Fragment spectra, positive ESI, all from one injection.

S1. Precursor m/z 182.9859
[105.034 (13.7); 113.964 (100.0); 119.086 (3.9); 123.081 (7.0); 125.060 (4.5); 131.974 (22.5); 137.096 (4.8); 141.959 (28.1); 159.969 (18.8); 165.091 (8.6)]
Reads as inorganic or metal-containing ion. This scan alone may not settle the call. Observed at 4.5 min.

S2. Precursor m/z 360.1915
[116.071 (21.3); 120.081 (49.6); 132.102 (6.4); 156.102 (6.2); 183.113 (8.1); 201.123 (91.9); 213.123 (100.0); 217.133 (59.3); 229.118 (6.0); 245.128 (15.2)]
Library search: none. Formula: undetermined. Fragments with one fitting formula: 156.102 C8H14NO2+, 132.102 C6H14NO2+, 120.081 C8H10N+, 116.071 C5H10NO2+. Observed at 2.2 min.

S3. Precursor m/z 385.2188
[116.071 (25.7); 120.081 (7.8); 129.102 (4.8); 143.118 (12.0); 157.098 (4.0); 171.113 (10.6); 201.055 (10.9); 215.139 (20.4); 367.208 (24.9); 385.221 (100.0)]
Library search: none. Formula: undetermined. Fragments with one fitting formula: 171.113 C8H15N2O2+, 143.118 C7H15N2O+, 129.102 C6H13N2O+, 120.081 C8H10N+, 116.071 C5H10NO2+. Observed at 2.3 min.

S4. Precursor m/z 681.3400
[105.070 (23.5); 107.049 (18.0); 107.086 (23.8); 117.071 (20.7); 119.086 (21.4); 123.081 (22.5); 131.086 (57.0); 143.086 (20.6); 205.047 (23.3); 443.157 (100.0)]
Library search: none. Formula: undetermined. Fragments with one fitting formula: 143.086 C11H11+, 131.086 C10H11+, 123.081 C8H11O+, 119.086 C9H11+, 117.071 C9H9+, 107.086 C8H11+, 107.049 C7H7O+, 105.070 C8H9+. Observed at 3.5 min.

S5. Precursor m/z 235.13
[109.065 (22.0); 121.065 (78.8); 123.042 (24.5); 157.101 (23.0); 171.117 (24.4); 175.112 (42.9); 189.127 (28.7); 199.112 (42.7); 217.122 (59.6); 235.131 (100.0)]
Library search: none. Formula: undetermined. Fragments with one fitting formula: 109.065 C7H9O+. Observed at 2.6 min.

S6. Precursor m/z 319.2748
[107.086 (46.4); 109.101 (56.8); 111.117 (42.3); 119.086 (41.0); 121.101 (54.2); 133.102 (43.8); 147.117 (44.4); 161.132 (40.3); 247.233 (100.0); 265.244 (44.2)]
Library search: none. Formula: undetermined. Fragments with one fitting formula: 161.132 C12H17+, 147.117 C11H15+, 133.102 C10H13+, 119.086 C9H11+, 111.117 C8H15+, 109.101 C8H13+, 107.086 C8H11+. Observed at 4.6 min.

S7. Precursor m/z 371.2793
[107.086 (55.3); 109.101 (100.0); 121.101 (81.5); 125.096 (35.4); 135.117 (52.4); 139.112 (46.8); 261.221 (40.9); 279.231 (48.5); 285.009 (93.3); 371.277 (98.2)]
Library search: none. Formula: undetermined. Fragments with one fitting formula: 139.112 C9H15O+, 135.117 C10H15+, 125.096 C8H13O+, 109.101 C8H13+, 107.086 C8H11+. Observed at 4.5 min.

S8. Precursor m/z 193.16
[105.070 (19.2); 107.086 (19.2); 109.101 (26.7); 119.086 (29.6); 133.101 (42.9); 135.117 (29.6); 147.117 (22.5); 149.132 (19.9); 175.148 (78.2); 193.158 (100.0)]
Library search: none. Formula: undetermined. Fragments with one fitting formula: 149.132 C11H17+, 147.117 C11H15+, 135.117 C10H15+, 133.101 C10H13+, 119.086 C9H11+, 109.101 C8H13+, 107.086 C8H11+, 105.070 C8H9+. Observed at 4.6 min.

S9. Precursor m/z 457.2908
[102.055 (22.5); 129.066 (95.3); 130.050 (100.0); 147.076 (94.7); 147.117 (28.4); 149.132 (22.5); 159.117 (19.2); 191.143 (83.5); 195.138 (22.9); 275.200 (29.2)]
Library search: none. Formula: undetermined. Fragments with one fitting formula: 159.117 C12H15+, 149.132 C11H17+, 147.117 C11H15+, 147.076 C5H11N2O3+, 130.050 C5H8NO3+, 129.066 C5H9N2O2+, 102.055 C4H8NO2+. Observed at 3.1 min.

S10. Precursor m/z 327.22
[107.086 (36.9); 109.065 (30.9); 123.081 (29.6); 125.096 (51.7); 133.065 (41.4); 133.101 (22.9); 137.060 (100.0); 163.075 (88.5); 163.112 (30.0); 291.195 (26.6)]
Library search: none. Formula: undetermined. Fragments with one fitting formula: 163.112 C11H15O+, 133.101 C10H13+, 125.096 C8H13O+, 123.081 C8H11O+, 109.065 C7H9O+, 107.086 C8H11+. Observed at 2.9 min.

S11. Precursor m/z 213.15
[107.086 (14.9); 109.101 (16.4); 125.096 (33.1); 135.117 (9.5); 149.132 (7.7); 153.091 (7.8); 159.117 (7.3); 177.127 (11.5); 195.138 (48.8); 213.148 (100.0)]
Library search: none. Formula: undetermined. Fragments with one fitting formula: 159.117 C12H15+, 149.132 C11H17+, 135.117 C10H15+, 125.096 C8H13O+, 109.101 C8H13+, 107.086 C8H11+. Observed at 2.9 min.

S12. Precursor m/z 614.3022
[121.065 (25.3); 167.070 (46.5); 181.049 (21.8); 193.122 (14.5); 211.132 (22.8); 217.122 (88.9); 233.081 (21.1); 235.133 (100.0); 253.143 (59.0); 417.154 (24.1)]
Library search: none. Formula: undetermined. Fragments with one fitting formula: 121.065 C8H9O+. Observed at 2.6 min.

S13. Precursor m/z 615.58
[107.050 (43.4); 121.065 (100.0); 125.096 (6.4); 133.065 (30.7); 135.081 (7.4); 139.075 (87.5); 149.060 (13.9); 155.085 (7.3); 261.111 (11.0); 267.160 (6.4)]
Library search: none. Formula: undetermined. Fragments with one fitting formula: 155.085 C12H11+, 135.081 C9H11O+, 125.096 C8H13O+, 121.065 C8H9O+, 107.050 C7H7O+. Observed at 3.5 min.

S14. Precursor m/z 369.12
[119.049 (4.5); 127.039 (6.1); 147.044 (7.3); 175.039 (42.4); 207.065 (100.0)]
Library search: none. Formula: undetermined. Fragments with one fitting formula: 127.039 C6H7O3+. Observed at 3.2 min.

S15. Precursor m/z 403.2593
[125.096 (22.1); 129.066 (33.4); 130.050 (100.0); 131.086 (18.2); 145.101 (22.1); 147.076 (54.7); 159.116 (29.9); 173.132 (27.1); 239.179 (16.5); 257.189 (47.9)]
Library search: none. Formula: undetermined. Fragments with one fitting formula: 173.132 C13H17+, 159.116 C12H15+, 147.076 C5H11N2O3+, 145.101 C11H13+, 131.086 C10H11+, 130.050 C5H8NO3+, 129.066 C5H9N2O2+, 125.096 C8H13O+. Observed at 3.1 min.

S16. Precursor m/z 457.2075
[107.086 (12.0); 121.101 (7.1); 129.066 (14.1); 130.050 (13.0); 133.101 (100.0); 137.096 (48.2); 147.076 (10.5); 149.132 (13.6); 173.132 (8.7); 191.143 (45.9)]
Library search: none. Formula: undetermined. Fragments with one fitting formula: 173.132 C13H17+, 149.132 C11H17+, 147.076 C5H11N2O3+, 137.096 C9H13O+, 133.101 C10H13+, 130.050 C5H8NO3+, 129.066 C5H9N2O2+, 107.086 C8H11+. Observed at 2.9 min.

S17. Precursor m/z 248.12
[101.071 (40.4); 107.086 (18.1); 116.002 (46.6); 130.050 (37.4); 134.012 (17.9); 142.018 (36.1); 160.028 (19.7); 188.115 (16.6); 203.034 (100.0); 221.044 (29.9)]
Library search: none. Formula: undetermined. Fragments with one fitting formula: 107.086 C8H11+, 101.071 C4H9N2O+. Observed at 3.1 min.

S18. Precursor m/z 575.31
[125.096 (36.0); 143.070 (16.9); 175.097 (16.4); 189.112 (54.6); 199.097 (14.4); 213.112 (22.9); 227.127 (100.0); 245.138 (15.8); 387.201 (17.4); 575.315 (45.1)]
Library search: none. Formula: undetermined. Fragments with one fitting formula: 143.070 C7H11O3+, 125.096 C8H13O+. Observed at 4.5 min.

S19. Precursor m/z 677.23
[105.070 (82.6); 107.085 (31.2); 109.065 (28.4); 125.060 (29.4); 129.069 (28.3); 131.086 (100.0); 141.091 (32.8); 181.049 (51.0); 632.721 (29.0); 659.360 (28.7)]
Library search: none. Formula: undetermined. Fragments with one fitting formula: 141.091 C8H13O2+, 131.086 C10H11+, 129.069 C10H9+, 125.060 C7H9O2+, 109.065 C7H9O+, 107.085 C8H11+, 105.070 C8H9+. Observed at 3.7 min.

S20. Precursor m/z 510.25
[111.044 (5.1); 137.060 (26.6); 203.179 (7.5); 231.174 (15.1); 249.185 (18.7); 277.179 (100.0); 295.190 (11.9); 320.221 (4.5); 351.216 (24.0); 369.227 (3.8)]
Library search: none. Formula: undetermined. Fragments with one fitting formula: 111.044 C6H7O2+. Observed at 3.4 min.

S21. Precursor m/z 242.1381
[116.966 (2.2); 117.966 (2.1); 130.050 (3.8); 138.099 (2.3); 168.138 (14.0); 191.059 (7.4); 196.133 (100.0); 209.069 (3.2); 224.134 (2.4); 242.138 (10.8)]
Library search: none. Formula: undetermined. Fragments with one fitting formula: 168.138 C10H18NO+. Observed at 2.9 min.

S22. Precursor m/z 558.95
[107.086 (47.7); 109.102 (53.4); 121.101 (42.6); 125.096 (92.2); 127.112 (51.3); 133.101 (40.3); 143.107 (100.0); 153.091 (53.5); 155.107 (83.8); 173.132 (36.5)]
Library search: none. Formula: undetermined. Fragments with one fitting formula: 173.132 C13H17+, 155.107 C9H15O2+, 143.107 C8H15O2+, 133.101 C10H13+, 127.112 C8H15O+, 125.096 C8H13O+, 109.102 C8H13+, 107.086 C8H11+. Observed at 3.9 min.

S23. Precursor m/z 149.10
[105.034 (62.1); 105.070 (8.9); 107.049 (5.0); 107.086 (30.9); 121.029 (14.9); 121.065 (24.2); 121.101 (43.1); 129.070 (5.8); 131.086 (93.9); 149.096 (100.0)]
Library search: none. Formula: undetermined. Observed at 3.6 min.

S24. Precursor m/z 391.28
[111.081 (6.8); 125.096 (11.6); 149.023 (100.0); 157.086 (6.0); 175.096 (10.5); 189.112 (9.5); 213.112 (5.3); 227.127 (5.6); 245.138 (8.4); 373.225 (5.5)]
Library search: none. Formula: undetermined. Fragments with one fitting formula: 157.086 C8H13O3+, 125.096 C8H13O+, 111.081 C7H11O+. Observed at 3.6 min.

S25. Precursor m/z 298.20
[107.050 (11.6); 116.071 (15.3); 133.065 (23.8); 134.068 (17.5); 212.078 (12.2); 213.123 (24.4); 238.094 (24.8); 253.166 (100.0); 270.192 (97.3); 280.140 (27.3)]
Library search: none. Formula: undetermined. Fragments with one fitting formula: 116.071 C5H10NO2+, 107.050 C7H7O+. Observed at 2.6 min.

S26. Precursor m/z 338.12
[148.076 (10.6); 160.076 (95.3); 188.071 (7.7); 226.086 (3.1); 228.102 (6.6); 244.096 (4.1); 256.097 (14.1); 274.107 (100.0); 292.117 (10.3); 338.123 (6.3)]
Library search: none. Formula: undetermined. Observed at 2.2 min.

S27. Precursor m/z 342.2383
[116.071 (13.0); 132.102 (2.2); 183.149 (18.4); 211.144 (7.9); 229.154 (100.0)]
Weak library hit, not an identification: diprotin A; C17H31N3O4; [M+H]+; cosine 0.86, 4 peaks. Formula: undetermined. Fragments with one fitting formula: 116.071 C5H10NO2+. Observed at 2.4 min.

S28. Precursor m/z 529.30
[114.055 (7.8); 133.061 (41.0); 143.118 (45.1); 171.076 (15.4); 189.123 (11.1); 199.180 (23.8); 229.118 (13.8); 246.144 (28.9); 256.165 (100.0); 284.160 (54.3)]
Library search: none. Formula: undetermined. Fragments with one fitting formula: 171.076 C7H11N2O3+, 143.118 C7H15N2O+, 114.055 C5H8NO2+. Observed at 2.5 min.

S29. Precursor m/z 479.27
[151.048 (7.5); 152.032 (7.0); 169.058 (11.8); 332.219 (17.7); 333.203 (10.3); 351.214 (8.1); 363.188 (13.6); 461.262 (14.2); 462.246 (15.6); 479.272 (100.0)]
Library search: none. Formula: undetermined. Observed at 3.1 min.

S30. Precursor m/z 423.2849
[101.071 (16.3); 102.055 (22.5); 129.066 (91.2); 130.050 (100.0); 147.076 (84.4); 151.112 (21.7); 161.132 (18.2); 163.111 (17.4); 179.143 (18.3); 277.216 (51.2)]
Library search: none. Formula: undetermined. Fragments with one fitting formula: 163.111 C11H15O+, 161.132 C12H17+, 151.112 C10H15O+, 147.076 C5H11N2O3+, 130.050 C5H8NO3+, 129.066 C5H9N2O2+, 102.055 C4H8NO2+, 101.071 C4H9N2O+. Observed at 3.3 min.

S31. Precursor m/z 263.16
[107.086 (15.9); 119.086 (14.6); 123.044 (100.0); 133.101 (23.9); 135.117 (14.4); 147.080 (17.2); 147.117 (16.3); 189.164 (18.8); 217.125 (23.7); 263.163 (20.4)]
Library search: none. Formula: undetermined. Fragments with one fitting formula: 135.117 C10H15+. Observed at 4.0 min.

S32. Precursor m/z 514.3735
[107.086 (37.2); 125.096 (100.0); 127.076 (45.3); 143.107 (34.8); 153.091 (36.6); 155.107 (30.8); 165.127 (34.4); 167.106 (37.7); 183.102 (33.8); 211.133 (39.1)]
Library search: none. Formula: undetermined. Fragments with one fitting formula: 165.127 C11H17O+, 155.107 C9H15O2+, 143.107 C8H15O2+, 127.076 C7H11O2+, 125.096 C8H13O+, 107.086 C8H11+. Observed at 4.2 min.

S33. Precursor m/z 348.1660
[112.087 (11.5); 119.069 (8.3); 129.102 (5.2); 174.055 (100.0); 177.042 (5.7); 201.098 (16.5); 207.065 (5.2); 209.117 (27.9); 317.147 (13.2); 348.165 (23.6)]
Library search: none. Formula: undetermined. Fragments with one fitting formula: 129.102 C6H13N2O+, 112.087 C5H10N3+. Observed at 2.4 min.

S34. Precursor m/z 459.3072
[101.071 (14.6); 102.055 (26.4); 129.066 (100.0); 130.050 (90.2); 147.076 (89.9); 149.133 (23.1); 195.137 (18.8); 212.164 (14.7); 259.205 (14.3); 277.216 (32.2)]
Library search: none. Formula: undetermined. Fragments with one fitting formula: 149.133 C11H17+, 147.076 C5H11N2O3+, 130.050 C5H8NO3+, 129.066 C5H9N2O2+, 102.055 C4H8NO2+, 101.071 C4H9N2O+. Observed at 3.2 min.

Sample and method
Organisms in the study include: Homo sapiens, Felis catus
Mass spectrometer: qExactive
Method: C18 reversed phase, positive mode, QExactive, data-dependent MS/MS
Extract: 70% methanol swab extract
Title: Fermentation Festival Samples GNPS
MassIVE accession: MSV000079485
